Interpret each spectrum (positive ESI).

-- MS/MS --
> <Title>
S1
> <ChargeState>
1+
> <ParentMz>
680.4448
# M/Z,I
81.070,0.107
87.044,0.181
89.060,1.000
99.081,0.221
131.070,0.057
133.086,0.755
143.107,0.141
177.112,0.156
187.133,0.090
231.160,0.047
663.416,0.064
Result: [M+NH4]+ of C30H62O15; a weak lead is OCCOCCOCCOCCOCCOCCOCCCCOCCOCCOCCOCCOCCOCCOCCO or something close to it. Retention 5.6 min.
Annotated peaks: 663.416 = C30H63O15+ (loss of NH3); 231.160 = C12H23O4+; 187.133 = C10H19O3+; 177.112 = C8H17O4+; 143.107 = C8H15O2+; 133.086 = C6H13O3+; 131.070 = C6H11O3+; 99.081 = C6H11O+; 89.060 = C4H9O2+; 87.044 = C4H7O2+; 81.070 = C6H9+
Structure candidates for C30H62O15 [M+NH4]+, most likely first: CCOCCOCCOCCOCCOCCOCCOCCOCCOCCOCCOCCOCCOCCOCCO: 30%; OCCOCCOCCOCCOCCOCCOCCCCOCCOCCOCCOCCOCCOCCOCCO: 17%; something else: 53%

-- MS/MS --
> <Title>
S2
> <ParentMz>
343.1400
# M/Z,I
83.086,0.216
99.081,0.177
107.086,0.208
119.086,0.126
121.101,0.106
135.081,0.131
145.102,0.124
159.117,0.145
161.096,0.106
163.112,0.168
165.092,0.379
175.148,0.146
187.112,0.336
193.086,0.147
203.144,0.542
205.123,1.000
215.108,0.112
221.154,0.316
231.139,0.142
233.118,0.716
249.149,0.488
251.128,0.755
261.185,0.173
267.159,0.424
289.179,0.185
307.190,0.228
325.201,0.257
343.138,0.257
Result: Likely calcium adduct ion: CaC13H28O6Na+. Retention 5.7 min.

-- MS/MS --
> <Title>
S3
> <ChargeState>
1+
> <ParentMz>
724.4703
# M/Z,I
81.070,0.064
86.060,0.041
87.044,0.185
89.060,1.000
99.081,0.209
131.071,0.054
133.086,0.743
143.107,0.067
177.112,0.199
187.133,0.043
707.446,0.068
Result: Ion formula probably C32H70NO16+. Retention 5.7 min.
Annotated peaks: 707.446 = C32H67O16+ (loss of NH3); 187.133 = C10H19O3+; 177.112 = C8H17O4+; 143.107 = C8H15O2+; 133.086 = C6H13O3+; 131.071 = C6H11O3+; 99.081 = C6H11O+; 89.060 = C4H9O2+; 87.044 = C4H7O2+; 81.070 = C6H9+
Structure candidates for C32H66O16 [M+NH4]+, most likely first: OCCOCCOCCOCCOCCOCCOCCOCCCCOCCOCCOCCOCCOCCOCCOCCO (in silico): 11%; CCOCCOCCOCCOCCOCCOCCOCCOCCOCCOCCOCCOCCOCCOCCOCCO: 4%; something else: 85%

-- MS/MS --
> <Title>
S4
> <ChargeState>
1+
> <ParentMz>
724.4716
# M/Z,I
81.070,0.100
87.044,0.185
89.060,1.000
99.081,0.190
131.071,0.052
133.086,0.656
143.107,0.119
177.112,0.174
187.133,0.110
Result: Ion formula probably C32H70NO16+. Retention 5.7 min.
Annotated peaks: 187.133 = C10H19O3+; 177.112 = C8H17O4+; 143.107 = C8H15O2+; 133.086 = C6H13O3+; 131.071 = C6H11O3+; 99.081 = C6H11O+; 89.060 = C4H9O2+; 87.044 = C4H7O2+; 81.070 = C6H9+
Structure candidates for C32H66O16 [M+NH4]+, most likely first: OCCOCCOCCOCCOCCOCCOCCOCCCCOCCOCCOCCOCCOCCOCCOCCO (in silico): 11%; CCOCCOCCOCCOCCOCCOCCOCCOCCOCCOCCOCCOCCOCCOCCOCCO: 4%; something else: 85%

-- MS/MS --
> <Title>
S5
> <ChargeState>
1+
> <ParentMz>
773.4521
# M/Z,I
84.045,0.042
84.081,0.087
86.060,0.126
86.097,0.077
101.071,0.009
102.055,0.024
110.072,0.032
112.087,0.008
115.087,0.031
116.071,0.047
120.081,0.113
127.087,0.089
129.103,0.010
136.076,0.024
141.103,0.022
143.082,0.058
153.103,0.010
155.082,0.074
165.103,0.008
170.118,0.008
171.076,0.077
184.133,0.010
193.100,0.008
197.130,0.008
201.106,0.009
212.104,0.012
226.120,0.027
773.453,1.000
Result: Low-mass fragments fit 171.076 C7H11N2O3+, 136.076 C8H10NO+, 120.081 C8H10N+, 116.071 C5H10NO2+, 115.087 C5H11N2O+, 102.055 C4H8NO2+, 101.071 C4H9N2O+, 86.097 C5H12N+, 86.060 C4H8NO+, 84.081 C5H10N+, 84.045 C4H6NO+. Possible markers: 136.076 (tyrosine immonium), 120.081 (phenylalanine immonium), 86.097 (leucine or isoleucine immonium). Retention 5.9 min.

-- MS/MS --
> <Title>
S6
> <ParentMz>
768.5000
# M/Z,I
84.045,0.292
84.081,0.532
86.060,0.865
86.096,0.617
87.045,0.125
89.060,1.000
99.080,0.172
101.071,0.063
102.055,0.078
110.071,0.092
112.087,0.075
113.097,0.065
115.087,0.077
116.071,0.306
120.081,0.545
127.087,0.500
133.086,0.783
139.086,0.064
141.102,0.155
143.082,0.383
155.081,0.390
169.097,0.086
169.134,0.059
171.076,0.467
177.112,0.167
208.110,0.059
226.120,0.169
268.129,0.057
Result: Ion formula probably C34H74NO17+. This scan alone may not settle the call. Retention 5.9 min.
Annotated peaks: 226.120 = C12H18O4+•; 177.112 = C8H17O4+; 133.086 = C6H13O3+; 113.097 = C7H13O+; 99.080 = C6H11O+; 89.060 = C4H9O2+; 87.045 = C4H7O2+

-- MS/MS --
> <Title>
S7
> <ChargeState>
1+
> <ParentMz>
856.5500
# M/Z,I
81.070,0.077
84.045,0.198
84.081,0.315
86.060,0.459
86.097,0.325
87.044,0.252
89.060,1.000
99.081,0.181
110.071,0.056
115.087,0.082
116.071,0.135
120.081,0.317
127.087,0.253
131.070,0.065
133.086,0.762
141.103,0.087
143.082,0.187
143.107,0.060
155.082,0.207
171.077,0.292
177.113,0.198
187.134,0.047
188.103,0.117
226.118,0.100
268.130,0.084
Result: Low-mass fragments fit 143.082 C6H11N2O2+, 120.081 C8H10N+, 116.071 C5H10NO2+, 115.087 C5H11N2O+, 89.060 C4H9O2+, 87.044 C4H7O2+, 86.097 C5H12N+, 86.060 C4H8NO+, 84.081 C5H10N+, 84.045 C4H6NO+, 81.070 C6H9+. Possible markers: 120.081 (phenylalanine immonium), 89.060 (polyethylene glycol unit), 86.097 (leucine or isoleucine immonium). Retention 6.0 min.

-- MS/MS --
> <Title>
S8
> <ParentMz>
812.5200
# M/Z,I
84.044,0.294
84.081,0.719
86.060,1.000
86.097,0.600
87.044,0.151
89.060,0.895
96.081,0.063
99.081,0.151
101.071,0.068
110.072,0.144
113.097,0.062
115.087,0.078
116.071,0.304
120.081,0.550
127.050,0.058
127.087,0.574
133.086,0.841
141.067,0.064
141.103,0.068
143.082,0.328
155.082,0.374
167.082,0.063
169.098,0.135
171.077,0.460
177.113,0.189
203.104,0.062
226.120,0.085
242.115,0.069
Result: Ion formula probably C36H78NO18+. Retention 6.0 min.
Annotated peaks: 177.113 = C8H17O4+; 133.086 = C6H13O3+; 113.097 = C7H13O+; 99.081 = C6H11O+; 89.060 = C4H9O2+; 87.044 = C4H7O2+

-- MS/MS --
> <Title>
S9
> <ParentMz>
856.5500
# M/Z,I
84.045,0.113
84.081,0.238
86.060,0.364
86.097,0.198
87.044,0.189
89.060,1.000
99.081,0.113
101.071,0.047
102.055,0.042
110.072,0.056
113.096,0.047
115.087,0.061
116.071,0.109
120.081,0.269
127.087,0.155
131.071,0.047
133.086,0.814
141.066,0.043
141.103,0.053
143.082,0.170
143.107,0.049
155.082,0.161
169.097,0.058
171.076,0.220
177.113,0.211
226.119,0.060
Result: Low-mass fragments fit 171.076 C7H11N2O3+, 120.081 C8H10N+, 116.071 C5H10NO2+, 115.087 C5H11N2O+, 89.060 C4H9O2+, 87.044 C4H7O2+, 86.097 C5H12N+, 86.060 C4H8NO+, 84.081 C5H10N+, 84.045 C4H6NO+. Possible markers: 120.081 (phenylalanine immonium), 89.060 (polyethylene glycol unit), 86.097 (leucine or isoleucine immonium). Retention 6.1 min.

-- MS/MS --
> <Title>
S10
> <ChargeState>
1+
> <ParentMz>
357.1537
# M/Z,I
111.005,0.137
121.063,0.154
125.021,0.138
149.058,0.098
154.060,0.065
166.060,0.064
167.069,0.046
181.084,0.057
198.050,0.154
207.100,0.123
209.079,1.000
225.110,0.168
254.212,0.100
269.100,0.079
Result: Mass differences fit C5H8O4 to 225.110. Ranked ion formulas (unconfirmed): C15H26NaO8+ (score 0.11, explains 95%). Retention 6.1 min.

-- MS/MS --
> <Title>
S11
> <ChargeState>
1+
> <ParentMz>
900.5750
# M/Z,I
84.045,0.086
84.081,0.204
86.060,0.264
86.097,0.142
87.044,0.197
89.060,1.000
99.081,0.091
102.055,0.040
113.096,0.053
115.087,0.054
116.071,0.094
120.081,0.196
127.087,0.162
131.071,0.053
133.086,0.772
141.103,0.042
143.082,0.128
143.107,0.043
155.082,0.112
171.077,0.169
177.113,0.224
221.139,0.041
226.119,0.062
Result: Low-mass fragments fit 171.077 C7H11N2O3+, 120.081 C8H10N+, 116.071 C5H10NO2+, 115.087 C5H11N2O+, 89.060 C4H9O2+, 87.044 C4H7O2+, 86.097 C5H12N+, 86.060 C4H8NO+, 84.081 C5H10N+, 84.045 C4H6NO+. Possible markers: 120.081 (phenylalanine immonium), 89.060 (polyethylene glycol unit), 84.081 (lysine or pipecolate immonium). Retention 6.1 min.

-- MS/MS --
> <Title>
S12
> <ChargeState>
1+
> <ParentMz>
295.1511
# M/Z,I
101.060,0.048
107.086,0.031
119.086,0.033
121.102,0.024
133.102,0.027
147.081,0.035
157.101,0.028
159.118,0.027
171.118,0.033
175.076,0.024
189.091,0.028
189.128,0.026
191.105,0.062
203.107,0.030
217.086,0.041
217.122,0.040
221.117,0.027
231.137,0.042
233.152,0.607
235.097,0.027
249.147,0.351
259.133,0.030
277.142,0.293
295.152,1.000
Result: Ion formula probably C14H24NaO5+. Retention 6.2 min.
Annotated peaks: 295.152 = C14H24NaO5+ precursor; 277.142 = C14H22NaO4+ (loss of H2O); 249.147 = C13H22NaO3+ (loss of CH2O2); 233.152 = C13H22NaO2+ (loss of CH2O3); 231.137 = C13H20NaO2+ (loss of CH2O2 + H2O); 221.117 = C13H17O3+ (loss of CH7NaO2); 203.107 = C13H15O2+ (loss of CH9NaO3); 191.105 = C10H16NaO2+ (loss of C4H8O3); 189.128 = C13H17O+ (loss of CH7NaO4); 189.091 = C12H13O2+ (loss of C2H11NaO3); 175.076 = C11H11O2+ (loss of C3H13NaO3); 171.118 = C13H15+ (loss of CH9NaO5); 159.118 = C12H15+ (loss of C2H9NaO5); 157.101 = C12H13+ (loss of C2H11NaO5); 147.081 = C10H11O+ (loss of C4H13NaO4); 133.102 = C10H13+ (loss of C4H11NaO5); 121.102 = C9H13+ (loss of C5H11NaO5); 119.086 = C9H11+ (loss of C5H13NaO5); 107.086 = C8H11+ (loss of C6H13NaO5); 101.060 = C5H9O2+ (loss of C9H15NaO3)

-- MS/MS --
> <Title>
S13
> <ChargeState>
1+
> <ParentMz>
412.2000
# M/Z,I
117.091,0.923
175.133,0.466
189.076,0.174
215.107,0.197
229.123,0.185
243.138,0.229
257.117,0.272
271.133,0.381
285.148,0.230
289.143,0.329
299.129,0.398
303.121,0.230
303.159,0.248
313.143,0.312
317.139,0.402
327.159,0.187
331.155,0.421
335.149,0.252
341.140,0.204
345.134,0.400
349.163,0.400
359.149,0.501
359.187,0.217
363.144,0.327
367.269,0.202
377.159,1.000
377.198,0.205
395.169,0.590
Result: No annotation. Retention 6.3 min.

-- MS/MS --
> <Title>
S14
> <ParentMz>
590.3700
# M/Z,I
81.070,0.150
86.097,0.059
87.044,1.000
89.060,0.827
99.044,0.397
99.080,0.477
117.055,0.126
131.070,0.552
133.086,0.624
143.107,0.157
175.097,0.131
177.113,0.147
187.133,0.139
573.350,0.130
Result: Low-mass fragments fit 117.055 C5H9O3+, 89.060 C4H9O2+, 87.044 C4H7O2+, 86.097 C5H12N+, 81.070 C6H9+. Possible markers: 89.060 (polyethylene glycol unit). Ranked ion formulas (unconfirmed): C33H52NO8+ (score 0.38, explains 96%). Retention 6.3 min.

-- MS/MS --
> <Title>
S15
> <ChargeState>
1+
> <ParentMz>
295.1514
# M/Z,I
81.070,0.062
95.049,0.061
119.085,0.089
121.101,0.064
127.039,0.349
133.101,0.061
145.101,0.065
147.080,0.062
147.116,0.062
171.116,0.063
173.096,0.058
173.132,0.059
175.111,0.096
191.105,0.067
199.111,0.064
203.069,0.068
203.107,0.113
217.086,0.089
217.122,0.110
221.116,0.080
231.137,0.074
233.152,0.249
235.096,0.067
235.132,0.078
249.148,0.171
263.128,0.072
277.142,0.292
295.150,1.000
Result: Ion formula probably C14H24NaO5+. Retention 6.3 min.
Annotated peaks: 295.150 = C14H24NaO5+ precursor; 277.142 = C14H22NaO4+ (loss of H2O); 249.148 = C13H22NaO3+ (loss of CH2O2); 235.096 = C11H16NaO4+ (loss of C3H8O); 233.152 = C13H22NaO2+ (loss of CH2O3); 231.137 = C13H20NaO2+ (loss of CH2O2 + H2O); 203.107 = C13H15O2+ (loss of CH9NaO3); 199.111 = C14H15O+ (loss of H9NaO4); 191.105 = C10H16NaO2+ (loss of C4H8O3); 175.111 = C12H15O+ (loss of C2H9NaO4); 173.132 = C13H17+ (loss of CH7NaO5); 173.096 = C12H13O+ (loss of C2H11NaO4); 171.116 = C13H15+ (loss of CH9NaO5); 147.116 = C11H15+ (loss of C3H9NaO5); 147.080 = C10H11O+ (loss of C4H13NaO4); 145.101 = C11H13+ (loss of C3H11NaO5); 133.101 = C10H13+ (loss of C4H11NaO5); 127.039 = C6H7O3+ (loss of C8H17NaO2); 121.101 = C9H13+ (loss of C5H11NaO5); 119.085 = C9H11+ (loss of C5H13NaO5); 95.049 = C6H7O+; 81.070 = C6H9+

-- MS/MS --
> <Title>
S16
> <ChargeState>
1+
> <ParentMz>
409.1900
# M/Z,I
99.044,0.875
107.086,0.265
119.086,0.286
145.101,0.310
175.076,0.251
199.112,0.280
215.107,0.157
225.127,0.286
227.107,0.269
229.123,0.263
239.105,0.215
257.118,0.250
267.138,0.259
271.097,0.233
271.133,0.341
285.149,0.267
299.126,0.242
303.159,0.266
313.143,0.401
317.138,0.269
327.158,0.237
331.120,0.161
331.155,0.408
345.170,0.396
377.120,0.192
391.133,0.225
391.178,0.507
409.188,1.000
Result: Mass differences fit H2O to 391.178. Low-mass fragments fit 145.101 C11H13+, 119.086 C9H11+, 107.086 C8H11+. Ranked ion formulas (unconfirmed): C22H25N4O4+ (score 0.10, explains 100%). Retention 6.3 min.

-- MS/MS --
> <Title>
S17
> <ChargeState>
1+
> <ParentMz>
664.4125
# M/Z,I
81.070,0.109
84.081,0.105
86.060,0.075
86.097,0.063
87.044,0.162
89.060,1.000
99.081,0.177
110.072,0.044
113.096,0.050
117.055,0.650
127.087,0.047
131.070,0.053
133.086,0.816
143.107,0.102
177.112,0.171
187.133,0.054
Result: Ion C29H62NO15+, likely [M+NH4]+ of C29H58O15; structure open. Retention 6.3 min.
Annotated peaks: 187.133 = C10H19O3+; 177.112 = C8H17O4+; 143.107 = C8H15O2+; 133.086 = C6H13O3+; 131.070 = C6H11O3+; 117.055 = C5H9O3+; 113.096 = C7H13O+; 99.081 = C6H11O+; 89.060 = C4H9O2+; 87.044 = C4H7O2+; 81.070 = C6H9+

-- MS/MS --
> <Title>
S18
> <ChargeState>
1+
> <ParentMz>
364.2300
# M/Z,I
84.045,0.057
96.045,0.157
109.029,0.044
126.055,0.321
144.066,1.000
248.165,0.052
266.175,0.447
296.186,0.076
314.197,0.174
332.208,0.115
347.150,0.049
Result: Low-mass fragments fit 144.066 C6H10NO3+, 84.045 C4H6NO+. Retention 6.4 min.

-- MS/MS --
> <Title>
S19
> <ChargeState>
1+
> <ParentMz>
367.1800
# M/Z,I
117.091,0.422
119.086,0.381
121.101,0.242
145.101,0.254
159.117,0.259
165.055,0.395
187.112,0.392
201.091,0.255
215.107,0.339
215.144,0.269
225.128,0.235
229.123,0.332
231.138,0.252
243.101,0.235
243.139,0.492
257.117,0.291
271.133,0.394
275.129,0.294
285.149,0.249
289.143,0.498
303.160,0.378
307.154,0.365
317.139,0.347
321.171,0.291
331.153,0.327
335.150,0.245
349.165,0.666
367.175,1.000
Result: Likely calcium adduct ion: CaC18H31O5+. Retention 6.5 min.

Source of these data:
Source given for the study: environmental samples
MS platform: Q Exactive
Study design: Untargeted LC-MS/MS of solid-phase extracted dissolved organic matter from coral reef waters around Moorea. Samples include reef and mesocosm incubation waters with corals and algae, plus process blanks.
Setting: coral reef, Moorea
Extract: solid-phase extraction (PPL)
Material: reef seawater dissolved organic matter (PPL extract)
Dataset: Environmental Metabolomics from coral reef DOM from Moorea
